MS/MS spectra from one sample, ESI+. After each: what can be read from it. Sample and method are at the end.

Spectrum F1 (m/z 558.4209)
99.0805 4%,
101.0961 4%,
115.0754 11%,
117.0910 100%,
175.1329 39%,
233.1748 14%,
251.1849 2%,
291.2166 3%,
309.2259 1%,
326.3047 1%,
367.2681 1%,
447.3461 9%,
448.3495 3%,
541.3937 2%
Tentatively PPG (9), CC(O)COC(C)COC(C)COC(C)COC(C)COC(C)COC(C)COC(C)COC(C)CO (C27H56O10, [M+NH4]+). Class: Organooxygen compounds. Retention 9.4 min.
Peak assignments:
  m/z 233.1748 C12H25O4+
  m/z 175.1329 C9H19O3+
  m/z 117.0910 C6H13O2+
  m/z 115.0754 C6H11O2+
  m/z 101.0961 C6H13O+
  m/z 99.0805 C6H11O+
Candidates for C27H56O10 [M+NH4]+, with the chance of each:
  PPG (9), CC(O)COC(C)COC(C)COC(C)COC(C)COC(C)COC(C)COC(C)COC(C)CO (0.67)
  other (0.33)

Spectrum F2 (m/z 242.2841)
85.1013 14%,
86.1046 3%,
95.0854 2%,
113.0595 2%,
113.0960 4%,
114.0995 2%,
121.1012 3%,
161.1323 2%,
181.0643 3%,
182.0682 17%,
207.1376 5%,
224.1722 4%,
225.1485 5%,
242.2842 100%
Best ion formula, uncertain: C16H36N+. Retention 9.5 min.

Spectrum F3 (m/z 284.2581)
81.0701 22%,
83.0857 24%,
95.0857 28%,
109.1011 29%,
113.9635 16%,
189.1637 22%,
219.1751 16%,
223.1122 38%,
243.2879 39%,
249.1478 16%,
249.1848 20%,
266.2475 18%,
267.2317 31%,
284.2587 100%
Ion formula C17H34NO2+; adduct and structure open. Retention 9.6 min.
Peak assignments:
  m/z 284.2587 C17H34NO2+ (precursor)
  m/z 267.2317 C17H31O2+
  m/z 266.2475 C17H32NO+
  m/z 189.1637 C14H21+
  m/z 109.1011 C8H13+
  m/z 95.0857 C7H11+
  m/z 83.0857 C6H11+
  m/z 81.0701 C6H9+

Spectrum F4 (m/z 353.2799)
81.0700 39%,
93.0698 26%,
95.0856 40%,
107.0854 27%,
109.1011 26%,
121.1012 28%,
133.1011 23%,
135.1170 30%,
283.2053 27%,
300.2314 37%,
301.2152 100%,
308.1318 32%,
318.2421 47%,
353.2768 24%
Losses from the precursor: H2O + NH3 to 318.2421. Ranked ion formulas (unconfirmed): C20H37N2O3+ (score 0.76, explains 73%). The first would be C20H36N2O3 as [M+H]+. Under C20H37N2O3+: fragments: 318.2421 C20H32NO2+, 300.2314 C20H30NO+, 135.1170 C10H15+, 133.1011 C10H13+, 121.1012 C9H13+, 109.1011 C8H13+, 107.0854 C8H11+, 95.0856 C7H11+, 93.0698 C7H9+, 81.0700 C6H9+. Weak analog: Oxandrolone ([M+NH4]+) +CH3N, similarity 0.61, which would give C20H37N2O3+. Retention 9.6 min.

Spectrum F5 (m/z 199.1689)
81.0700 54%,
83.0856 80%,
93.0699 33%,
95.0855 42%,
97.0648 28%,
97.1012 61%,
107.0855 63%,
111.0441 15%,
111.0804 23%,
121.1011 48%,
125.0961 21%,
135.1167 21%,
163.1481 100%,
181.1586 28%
Tentatively 5-Dodecanolide, CCCCCCCC1CCCC(=O)O1 (C12H22O2, [M+H]+). Class: Lactones. Retention 9.7 min.
Peak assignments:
  m/z 181.1586 C12H21O+
  m/z 163.1481 C12H19+
  m/z 135.1167 C10H15+
  m/z 125.0961 C8H13O+
  m/z 121.1011 C9H13+
  m/z 111.0804 C7H11O+
  m/z 107.0855 C8H11+
  m/z 97.1012 C7H13+
  m/z 97.0648 C6H9O+
  m/z 95.0855 C7H11+
  m/z 93.0699 C7H9+
  m/z 83.0856 C6H11+
  m/z 81.0700 C6H9+
Candidates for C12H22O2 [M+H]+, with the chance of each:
  5-Dodecanolide, CCCCCCCC1CCCC(=O)O1 (0.69)
  gamma-Dodecalactone, CCCCCCCCC1CCC(=O)O1 (0.05)
  7-Hexyloxepan-2-one, CCCCCCC1CCCCC(=O)O1 (0.05)
  other (0.21)

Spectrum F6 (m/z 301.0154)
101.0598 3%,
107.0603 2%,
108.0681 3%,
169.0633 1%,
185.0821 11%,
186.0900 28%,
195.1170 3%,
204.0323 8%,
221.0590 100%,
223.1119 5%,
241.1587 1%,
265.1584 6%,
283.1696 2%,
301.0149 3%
Losses from the precursor: SO3 to 221.0590. Ranked ion formulas (unconfirmed): C10H10ClN4O3S+ (score 0.24, explains 69%). Retention 9.7 min.

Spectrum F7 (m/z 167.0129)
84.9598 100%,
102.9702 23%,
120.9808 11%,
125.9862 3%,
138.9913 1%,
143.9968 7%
Reads as inorganic or metal-containing ion. Retention 9.8 min.

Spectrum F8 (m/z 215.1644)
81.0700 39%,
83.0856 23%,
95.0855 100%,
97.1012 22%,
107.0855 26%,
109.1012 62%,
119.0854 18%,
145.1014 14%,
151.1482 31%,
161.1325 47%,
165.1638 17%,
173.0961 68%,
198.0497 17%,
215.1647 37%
C12H23O3+; most likely C12H22O3 as [M+H]+. No structure assigned. Retention 9.9 min.
Peak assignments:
  m/z 215.1647 C12H23O3+ (precursor)
  m/z 161.1325 C12H17+
  m/z 151.1482 C11H19+
  m/z 145.1014 C11H13+
  m/z 119.0854 C9H11+
  m/z 109.1012 C8H13+
  m/z 107.0855 C8H11+
  m/z 97.1012 C7H13+
  m/z 95.0855 C7H11+
  m/z 83.0856 C6H11+
  m/z 81.0700 C6H9+

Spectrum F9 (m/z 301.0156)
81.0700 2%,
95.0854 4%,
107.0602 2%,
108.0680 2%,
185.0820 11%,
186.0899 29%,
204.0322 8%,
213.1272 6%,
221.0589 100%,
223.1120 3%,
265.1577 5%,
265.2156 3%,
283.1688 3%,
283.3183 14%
Losses from the precursor: SO3 to 221.0589. Ranked ion formulas (unconfirmed): C10H10ClN4O3S+ (score 0.10, explains 54%). Retention 9.9 min.

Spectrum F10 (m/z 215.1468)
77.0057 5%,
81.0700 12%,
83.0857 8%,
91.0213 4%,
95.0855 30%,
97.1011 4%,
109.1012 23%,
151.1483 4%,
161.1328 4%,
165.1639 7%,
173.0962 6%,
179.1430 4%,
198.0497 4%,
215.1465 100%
C12H23OS+; most likely C12H22OS as [M+H]+. No structure assigned. Retention 10.1 min.
Peak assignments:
  m/z 215.1465 C12H23OS+ (precursor)
  m/z 179.1430 C12H19O+
  m/z 165.1639 C12H21+
  m/z 161.1328 C12H17+
  m/z 151.1483 C11H19+
  m/z 109.1012 C8H13+
  m/z 97.1011 C7H13+
  m/z 95.0855 C7H11+
  m/z 91.0213 C3H7OS+
  m/z 83.0857 C6H11+
  m/z 81.0700 C6H9+
  m/z 77.0057 C2H5OS+

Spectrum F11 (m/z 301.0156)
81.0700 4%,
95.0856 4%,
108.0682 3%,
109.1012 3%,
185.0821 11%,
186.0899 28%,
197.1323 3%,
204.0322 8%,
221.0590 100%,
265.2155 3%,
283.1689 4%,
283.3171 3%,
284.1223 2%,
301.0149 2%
Losses from the precursor: SO3 to 221.0590. Ranked ion formulas (unconfirmed): C10H10ClN4O3S+ (score 0.20, explains 59%). Retention 10.1 min.

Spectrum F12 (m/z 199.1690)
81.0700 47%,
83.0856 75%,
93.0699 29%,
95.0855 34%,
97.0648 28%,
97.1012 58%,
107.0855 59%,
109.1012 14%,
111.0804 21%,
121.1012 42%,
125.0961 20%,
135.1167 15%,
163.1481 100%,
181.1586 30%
Tentatively 5-Dodecanolide, CCCCCCCC1CCCC(=O)O1 (C12H22O2, [M+H]+). Class: Lactones. Retention 10.1 min.
Peak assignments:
  m/z 181.1586 C12H21O+
  m/z 163.1481 C12H19+
  m/z 135.1167 C10H15+
  m/z 125.0961 C8H13O+
  m/z 121.1012 C9H13+
  m/z 111.0804 C7H11O+
  m/z 109.1012 C8H13+
  m/z 107.0855 C8H11+
  m/z 97.1012 C7H13+
  m/z 97.0648 C6H9O+
  m/z 95.0855 C7H11+
  m/z 93.0699 C7H9+
  m/z 83.0856 C6H11+
  m/z 81.0700 C6H9+
Candidates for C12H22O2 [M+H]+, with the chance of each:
  5-Dodecanolide, CCCCCCCC1CCCC(=O)O1 (0.70)
  gamma-Dodecalactone, CCCCCCCCC1CCC(=O)O1 (0.05)
  7-Hexyloxepan-2-one, CCCCCCC1CCCCC(=O)O1 (0.05)
  other (0.20)

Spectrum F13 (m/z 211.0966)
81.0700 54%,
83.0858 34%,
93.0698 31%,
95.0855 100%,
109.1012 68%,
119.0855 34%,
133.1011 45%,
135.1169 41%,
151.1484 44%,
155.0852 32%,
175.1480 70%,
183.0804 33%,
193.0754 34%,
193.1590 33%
Fragments with one fitting formula: 135.1169 C10H15+, 133.1011 C10H13+, 119.0855 C9H11+, 109.1012 C8H13+, 95.0855 C7H11+, 93.0698 C7H9+, 83.0858 C6H11+, 81.0700 C6H9+. Retention 10.1 min.

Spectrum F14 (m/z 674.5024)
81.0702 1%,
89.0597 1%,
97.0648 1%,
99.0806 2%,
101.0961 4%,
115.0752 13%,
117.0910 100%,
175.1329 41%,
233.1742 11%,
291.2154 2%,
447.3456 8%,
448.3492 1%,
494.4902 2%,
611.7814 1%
Likely PPG (11), CC(O)COC(C)COC(C)COC(C)COC(C)COC(C)COC(C)COC(C)COC(C)COC(C)COC(C)CO (C33H68O12, [M+NH4]+). Class: Organooxygen compounds. Retention 10.2 min.
Peak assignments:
  m/z 233.1742 C12H25O4+
  m/z 175.1329 C9H19O3+
  m/z 117.0910 C6H13O2+
  m/z 115.0752 C6H11O2+
  m/z 101.0961 C6H13O+
Candidates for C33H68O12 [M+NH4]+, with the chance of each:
  PPG (11), CC(O)COC(C)COC(C)COC(C)COC(C)COC(C)COC(C)COC(C)COC(C)COC(C)COC(C)CO (0.71)
  other (0.29)

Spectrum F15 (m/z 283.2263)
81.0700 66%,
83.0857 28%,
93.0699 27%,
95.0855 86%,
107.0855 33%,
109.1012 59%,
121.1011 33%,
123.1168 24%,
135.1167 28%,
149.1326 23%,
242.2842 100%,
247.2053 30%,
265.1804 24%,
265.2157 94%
Ion formula C17H31O3+; adduct and structure open. Retention 10.3 min.
Peak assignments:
  m/z 265.2157 C17H29O2+
  m/z 247.2053 C17H27O+
  m/z 149.1326 C11H17+
  m/z 135.1167 C10H15+
  m/z 123.1168 C9H15+
  m/z 121.1011 C9H13+
  m/z 109.1012 C8H13+
  m/z 107.0855 C8H11+
  m/z 95.0855 C7H11+
  m/z 93.0699 C7H9+
  m/z 83.0857 C6H11+
  m/z 81.0700 C6H9+
